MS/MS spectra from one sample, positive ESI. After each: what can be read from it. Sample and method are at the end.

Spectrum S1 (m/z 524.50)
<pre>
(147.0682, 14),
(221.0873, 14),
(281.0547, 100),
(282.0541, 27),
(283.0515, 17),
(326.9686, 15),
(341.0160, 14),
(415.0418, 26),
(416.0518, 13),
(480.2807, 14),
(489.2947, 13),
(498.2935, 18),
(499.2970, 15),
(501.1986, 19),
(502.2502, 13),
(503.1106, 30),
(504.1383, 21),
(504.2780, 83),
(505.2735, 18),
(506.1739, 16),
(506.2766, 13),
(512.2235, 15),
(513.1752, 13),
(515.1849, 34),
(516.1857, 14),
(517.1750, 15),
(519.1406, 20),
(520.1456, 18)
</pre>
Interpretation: Reads as siloxane background ion. This scan alone may not settle the call. Retention time: 721 s.

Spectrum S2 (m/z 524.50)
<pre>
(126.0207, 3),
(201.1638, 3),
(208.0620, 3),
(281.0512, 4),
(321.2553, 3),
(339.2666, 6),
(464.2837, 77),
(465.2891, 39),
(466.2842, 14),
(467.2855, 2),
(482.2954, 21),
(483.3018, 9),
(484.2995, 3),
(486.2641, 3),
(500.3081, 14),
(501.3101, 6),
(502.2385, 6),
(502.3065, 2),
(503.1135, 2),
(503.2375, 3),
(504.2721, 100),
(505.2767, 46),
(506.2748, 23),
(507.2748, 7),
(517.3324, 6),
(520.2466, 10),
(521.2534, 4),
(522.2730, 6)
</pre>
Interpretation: Reads as siloxane background ion. This scan alone may not settle the call. Retention time: 759 s.

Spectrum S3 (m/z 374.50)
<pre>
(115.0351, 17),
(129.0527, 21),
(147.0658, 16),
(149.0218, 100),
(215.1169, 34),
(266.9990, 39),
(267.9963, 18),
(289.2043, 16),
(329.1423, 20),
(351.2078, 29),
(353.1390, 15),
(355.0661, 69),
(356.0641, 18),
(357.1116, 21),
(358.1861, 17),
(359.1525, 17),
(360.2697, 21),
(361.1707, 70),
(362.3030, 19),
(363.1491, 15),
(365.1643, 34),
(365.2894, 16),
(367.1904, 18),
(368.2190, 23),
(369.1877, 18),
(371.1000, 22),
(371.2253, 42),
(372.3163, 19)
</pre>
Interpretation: Reads as siloxane background ion. This scan alone may not settle the call. Retention time: 785 s.

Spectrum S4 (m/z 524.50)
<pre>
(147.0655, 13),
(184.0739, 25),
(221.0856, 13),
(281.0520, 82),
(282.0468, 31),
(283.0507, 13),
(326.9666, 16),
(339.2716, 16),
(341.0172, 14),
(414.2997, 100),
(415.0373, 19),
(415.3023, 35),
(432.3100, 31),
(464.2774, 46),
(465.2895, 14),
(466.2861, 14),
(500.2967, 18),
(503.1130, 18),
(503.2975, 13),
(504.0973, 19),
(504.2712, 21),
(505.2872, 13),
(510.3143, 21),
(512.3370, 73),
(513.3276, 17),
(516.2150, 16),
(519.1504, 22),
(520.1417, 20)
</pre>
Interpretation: Reads as siloxane background ion. This scan alone may not settle the call. Retention time: 797 s.

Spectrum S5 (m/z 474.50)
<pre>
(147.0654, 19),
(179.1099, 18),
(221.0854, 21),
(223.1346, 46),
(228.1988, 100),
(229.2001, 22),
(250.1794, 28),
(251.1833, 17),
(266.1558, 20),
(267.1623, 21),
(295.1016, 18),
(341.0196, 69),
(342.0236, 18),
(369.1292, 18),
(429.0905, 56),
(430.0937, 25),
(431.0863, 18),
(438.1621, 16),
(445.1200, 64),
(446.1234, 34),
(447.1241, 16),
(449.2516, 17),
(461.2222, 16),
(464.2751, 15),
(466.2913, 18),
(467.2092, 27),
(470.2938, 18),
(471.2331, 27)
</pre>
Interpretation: Reads as siloxane background ion. This scan alone may not settle the call. Retention time: 817 s.

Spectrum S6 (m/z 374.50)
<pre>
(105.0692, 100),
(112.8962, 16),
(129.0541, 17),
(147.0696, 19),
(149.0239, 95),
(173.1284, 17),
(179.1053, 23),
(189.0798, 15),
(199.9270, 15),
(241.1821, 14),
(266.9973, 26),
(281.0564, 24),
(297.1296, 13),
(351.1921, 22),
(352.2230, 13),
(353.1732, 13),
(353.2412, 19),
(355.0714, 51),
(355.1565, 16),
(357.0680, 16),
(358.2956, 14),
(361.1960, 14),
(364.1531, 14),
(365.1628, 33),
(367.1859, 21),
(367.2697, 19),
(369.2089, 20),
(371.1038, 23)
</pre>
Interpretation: Reads as siloxane background ion. This scan alone may not settle the call. Retention time: 830 s.

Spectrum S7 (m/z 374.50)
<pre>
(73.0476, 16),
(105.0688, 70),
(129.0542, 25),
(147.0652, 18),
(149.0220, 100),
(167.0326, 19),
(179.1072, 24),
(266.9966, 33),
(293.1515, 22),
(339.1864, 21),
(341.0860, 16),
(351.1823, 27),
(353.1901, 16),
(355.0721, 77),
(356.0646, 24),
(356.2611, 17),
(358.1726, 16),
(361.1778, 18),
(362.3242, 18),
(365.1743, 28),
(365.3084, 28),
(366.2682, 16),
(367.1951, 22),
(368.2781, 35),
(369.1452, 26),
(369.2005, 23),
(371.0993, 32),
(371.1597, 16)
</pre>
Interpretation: Reads as siloxane background ion. This scan alone may not settle the call. Retention time: 850 s.

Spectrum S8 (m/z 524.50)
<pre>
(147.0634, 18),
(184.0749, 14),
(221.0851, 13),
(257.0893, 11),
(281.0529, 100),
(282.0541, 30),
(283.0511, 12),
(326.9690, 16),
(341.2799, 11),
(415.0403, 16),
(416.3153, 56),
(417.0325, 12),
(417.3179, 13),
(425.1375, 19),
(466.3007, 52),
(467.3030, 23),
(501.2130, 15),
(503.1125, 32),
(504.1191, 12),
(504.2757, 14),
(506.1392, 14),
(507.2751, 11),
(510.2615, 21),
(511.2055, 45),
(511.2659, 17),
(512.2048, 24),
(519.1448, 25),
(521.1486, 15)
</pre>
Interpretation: Reads as siloxane background ion. This scan alone may not settle the call. Retention time: 875 s.

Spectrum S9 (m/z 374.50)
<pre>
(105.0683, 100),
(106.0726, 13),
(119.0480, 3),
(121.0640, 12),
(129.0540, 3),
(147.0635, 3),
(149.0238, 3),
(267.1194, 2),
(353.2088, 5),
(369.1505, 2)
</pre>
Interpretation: Reads as siloxane background ion. This scan alone may not settle the call. Retention time: 877 s.

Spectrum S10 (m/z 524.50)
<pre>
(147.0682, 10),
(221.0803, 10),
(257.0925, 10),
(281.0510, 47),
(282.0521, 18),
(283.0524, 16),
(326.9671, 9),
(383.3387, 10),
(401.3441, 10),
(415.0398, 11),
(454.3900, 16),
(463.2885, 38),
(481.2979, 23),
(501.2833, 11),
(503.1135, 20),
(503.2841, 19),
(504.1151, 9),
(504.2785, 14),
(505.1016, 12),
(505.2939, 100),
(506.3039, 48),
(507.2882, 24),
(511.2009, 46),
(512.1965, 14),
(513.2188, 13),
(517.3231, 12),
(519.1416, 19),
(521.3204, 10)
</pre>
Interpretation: Reads as siloxane background ion. This scan alone may not settle the call. Retention time: 901 s.

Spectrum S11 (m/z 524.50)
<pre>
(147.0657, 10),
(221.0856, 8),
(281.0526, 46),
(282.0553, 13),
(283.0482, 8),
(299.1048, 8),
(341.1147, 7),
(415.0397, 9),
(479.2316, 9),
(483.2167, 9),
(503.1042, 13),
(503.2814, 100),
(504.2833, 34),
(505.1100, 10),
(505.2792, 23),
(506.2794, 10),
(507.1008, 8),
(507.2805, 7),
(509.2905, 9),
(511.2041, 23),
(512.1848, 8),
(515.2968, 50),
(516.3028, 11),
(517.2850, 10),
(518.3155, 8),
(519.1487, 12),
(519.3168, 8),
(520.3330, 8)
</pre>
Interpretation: Reads as siloxane background ion. This scan alone may not settle the call. Retention time: 933 s.

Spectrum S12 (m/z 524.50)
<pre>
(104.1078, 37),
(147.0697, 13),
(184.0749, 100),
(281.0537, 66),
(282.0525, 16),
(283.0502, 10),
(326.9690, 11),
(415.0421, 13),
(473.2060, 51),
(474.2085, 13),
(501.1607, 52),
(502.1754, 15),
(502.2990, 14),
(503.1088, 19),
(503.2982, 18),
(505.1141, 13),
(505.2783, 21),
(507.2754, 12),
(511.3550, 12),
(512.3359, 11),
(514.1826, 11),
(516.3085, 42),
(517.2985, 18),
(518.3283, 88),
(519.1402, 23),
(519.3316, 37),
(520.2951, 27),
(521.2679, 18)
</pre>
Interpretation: Reads as siloxane background ion. This scan alone may not settle the call. Retention time: 970 s.

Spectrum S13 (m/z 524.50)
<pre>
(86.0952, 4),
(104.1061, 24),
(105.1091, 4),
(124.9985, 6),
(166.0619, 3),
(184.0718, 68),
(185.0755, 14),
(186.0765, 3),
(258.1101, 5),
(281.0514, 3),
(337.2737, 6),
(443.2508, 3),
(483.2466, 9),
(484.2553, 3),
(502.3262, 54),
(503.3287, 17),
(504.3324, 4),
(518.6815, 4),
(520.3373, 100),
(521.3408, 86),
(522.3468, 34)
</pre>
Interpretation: Reads as siloxane background ion. This scan alone may not settle the call. Retention time: 1013 s.

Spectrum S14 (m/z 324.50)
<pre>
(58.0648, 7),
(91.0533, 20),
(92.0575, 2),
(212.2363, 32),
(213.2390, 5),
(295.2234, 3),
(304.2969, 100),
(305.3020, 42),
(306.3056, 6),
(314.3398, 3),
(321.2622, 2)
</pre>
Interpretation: Reads as siloxane background ion. This scan alone may not settle the call. Retention time: 1030 s.

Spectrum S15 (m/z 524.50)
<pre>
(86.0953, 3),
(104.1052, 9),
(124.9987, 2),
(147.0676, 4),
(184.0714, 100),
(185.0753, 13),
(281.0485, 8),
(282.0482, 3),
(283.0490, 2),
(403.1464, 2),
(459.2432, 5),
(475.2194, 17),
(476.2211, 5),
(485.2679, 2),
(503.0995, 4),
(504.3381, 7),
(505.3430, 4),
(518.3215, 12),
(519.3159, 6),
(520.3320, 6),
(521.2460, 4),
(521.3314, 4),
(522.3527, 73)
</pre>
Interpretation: Reads as siloxane background ion. This scan alone may not settle the call. Retention time: 1066 s.

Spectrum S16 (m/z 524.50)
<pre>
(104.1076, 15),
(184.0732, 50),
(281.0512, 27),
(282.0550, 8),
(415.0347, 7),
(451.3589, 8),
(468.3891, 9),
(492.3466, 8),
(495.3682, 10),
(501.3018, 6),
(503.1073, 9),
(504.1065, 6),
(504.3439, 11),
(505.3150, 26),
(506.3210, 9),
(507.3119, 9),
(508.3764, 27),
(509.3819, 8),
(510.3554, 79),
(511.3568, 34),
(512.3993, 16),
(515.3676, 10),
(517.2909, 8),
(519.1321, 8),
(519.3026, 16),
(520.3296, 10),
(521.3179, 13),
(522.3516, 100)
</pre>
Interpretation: Reads as siloxane background ion. This scan alone may not settle the call. Retention time: 1106 s.

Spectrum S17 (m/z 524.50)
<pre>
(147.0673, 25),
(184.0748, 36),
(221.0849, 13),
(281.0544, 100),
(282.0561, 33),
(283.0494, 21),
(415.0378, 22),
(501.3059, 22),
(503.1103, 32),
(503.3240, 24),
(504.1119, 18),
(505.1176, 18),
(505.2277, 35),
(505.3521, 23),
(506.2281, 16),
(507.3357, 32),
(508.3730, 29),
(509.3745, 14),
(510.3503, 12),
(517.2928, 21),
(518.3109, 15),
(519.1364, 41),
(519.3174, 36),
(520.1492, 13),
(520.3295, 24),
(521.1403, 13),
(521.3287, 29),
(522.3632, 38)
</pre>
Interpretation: Reads as siloxane background ion. This scan alone may not settle the call. Retention time: 1137 s.

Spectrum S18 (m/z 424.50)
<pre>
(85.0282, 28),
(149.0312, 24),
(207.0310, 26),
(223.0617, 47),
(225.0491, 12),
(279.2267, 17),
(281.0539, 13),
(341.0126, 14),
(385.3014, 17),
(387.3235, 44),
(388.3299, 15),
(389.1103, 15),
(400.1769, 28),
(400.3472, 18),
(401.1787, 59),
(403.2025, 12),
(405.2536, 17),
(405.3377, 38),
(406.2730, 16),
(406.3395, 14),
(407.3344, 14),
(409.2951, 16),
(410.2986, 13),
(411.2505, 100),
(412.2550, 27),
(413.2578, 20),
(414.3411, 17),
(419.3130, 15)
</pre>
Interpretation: Reads as siloxane background ion. This scan alone may not settle the call. Retention time: 1153 s.

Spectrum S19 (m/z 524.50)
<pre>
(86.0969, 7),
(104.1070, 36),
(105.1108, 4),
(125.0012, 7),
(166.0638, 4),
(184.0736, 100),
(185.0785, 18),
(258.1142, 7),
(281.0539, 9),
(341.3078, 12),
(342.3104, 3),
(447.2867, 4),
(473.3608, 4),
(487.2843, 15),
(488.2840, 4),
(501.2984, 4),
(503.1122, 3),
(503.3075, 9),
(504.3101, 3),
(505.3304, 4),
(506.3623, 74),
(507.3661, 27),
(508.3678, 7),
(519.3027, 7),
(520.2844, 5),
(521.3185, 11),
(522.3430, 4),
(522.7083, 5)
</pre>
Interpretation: Reads as siloxane background ion. This scan alone may not settle the call. Retention time: 1168 s.

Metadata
Sample origin: Homo sapiens
MS platform: TripleTOF 5600+
Method: SWATH positive mode
Clinical group: NASH with hepatocellular carcinoma
Material: serum
Dataset: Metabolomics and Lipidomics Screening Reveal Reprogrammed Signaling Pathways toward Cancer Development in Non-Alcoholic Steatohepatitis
Keywords: NASH, HCC, Cancer, Metabolomics
